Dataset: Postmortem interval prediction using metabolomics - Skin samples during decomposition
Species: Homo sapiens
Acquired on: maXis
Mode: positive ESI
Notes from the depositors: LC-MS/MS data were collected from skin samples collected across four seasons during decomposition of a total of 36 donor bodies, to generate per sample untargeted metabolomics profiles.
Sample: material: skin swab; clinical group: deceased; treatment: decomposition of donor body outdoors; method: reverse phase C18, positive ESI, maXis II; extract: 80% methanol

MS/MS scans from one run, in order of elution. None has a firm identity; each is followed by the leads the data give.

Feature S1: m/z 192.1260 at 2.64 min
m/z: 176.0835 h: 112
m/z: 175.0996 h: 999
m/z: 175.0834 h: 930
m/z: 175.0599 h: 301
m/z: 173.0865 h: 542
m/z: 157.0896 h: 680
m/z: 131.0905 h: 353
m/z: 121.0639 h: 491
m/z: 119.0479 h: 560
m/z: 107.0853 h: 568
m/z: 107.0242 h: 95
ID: Losses from the precursor: NH3 to 175.0996, H2O + NH3 to 157.0896.

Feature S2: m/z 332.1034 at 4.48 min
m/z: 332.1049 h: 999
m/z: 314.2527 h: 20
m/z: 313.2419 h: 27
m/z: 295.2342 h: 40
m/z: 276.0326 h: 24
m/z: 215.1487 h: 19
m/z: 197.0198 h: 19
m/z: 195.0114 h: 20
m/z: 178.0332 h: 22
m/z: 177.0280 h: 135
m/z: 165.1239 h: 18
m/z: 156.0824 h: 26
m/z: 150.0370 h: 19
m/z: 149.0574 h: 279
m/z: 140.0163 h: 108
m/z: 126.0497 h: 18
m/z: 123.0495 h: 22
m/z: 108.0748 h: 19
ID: Tentative composition C12H24NNaO4PS+. Another ion of the same compound would help confirm this.

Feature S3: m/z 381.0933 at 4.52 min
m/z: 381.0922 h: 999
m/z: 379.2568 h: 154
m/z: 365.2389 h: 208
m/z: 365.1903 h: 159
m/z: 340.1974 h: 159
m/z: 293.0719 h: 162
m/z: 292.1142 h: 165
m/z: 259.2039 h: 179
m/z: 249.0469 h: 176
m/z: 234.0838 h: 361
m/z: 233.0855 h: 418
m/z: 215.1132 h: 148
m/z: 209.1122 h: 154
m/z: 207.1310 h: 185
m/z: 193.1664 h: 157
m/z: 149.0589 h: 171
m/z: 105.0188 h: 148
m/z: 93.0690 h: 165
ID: No confident match or formula.

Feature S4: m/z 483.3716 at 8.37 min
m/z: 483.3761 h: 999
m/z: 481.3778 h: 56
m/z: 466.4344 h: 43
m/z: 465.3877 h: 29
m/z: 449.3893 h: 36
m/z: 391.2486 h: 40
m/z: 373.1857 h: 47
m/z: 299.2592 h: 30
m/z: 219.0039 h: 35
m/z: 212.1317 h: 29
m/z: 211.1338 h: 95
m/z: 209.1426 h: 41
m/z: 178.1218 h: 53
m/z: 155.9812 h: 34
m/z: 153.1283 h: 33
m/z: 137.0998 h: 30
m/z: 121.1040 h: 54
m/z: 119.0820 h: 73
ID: Losses from the precursor: H2S to 449.3893.

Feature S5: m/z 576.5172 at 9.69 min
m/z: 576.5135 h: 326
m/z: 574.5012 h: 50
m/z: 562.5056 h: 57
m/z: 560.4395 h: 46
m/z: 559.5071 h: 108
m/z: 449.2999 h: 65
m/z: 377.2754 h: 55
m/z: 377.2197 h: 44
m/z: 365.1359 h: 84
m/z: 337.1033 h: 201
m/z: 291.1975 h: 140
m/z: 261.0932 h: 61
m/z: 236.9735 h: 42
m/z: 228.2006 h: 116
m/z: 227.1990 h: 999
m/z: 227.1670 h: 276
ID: Tentative formulas, best first: C33H70NO6+ (53% of fragment height).
